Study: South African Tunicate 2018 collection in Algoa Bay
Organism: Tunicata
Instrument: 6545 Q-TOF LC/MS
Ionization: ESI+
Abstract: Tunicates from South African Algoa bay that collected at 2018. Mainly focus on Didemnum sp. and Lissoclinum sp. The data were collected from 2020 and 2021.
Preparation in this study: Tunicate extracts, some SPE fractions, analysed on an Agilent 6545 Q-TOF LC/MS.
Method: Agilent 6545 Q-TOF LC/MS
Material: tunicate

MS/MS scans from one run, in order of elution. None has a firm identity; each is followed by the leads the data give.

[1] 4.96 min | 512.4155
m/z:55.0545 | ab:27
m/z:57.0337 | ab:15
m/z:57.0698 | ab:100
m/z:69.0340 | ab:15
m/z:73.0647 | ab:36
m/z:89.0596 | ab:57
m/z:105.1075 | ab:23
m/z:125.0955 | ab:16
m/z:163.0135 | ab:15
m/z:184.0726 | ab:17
Likely formula C26H54O8 ([M+NH4]+, ion C26H58NO8+). (p = 0.74).
Peak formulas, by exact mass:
- m/z 55.0545 C4H7+
- m/z 57.0337 C3H5O+
- m/z 57.0698 C4H9+
- m/z 69.0340 C4H5O+
- m/z 73.0647 C4H9O+
- m/z 89.0596 C4H9O2+
- m/z 125.0955 C8H13O+
- m/z 184.0726 C9H12O4+•
Candidates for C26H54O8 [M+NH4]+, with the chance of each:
- Dodecylheptaglycol, CCCCCCCCCCCCOCCOCCOCCOCCOCCOCCOCCO, p=0.38
- CCCCCCCCOCCOCCOCCOCCOCCOCCOCCOCCCC, p=0.09
- CCCCCCCCCCCC(O)OCCOCCOCCOCCOCCOCCOCC, p=0.03
- none of these, p=0.50

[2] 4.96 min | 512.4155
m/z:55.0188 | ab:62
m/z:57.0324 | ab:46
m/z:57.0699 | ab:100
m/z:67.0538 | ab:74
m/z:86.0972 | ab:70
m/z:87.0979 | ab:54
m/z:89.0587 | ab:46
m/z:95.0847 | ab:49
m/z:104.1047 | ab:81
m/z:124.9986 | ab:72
Composition C26H58NO8+; not identified further. A better scan would help confirm this.

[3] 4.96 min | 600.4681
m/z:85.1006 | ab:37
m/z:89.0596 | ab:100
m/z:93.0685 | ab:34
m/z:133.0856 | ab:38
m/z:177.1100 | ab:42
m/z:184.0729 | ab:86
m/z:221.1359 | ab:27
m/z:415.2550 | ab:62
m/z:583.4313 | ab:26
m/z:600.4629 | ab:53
Low-mass fragments fit 89.0596 C4H9O2+, 85.1006 C6H13+. Commonly read as 89.0596 (polyethylene glycol unit), though other structures fit. No formula scored well. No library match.
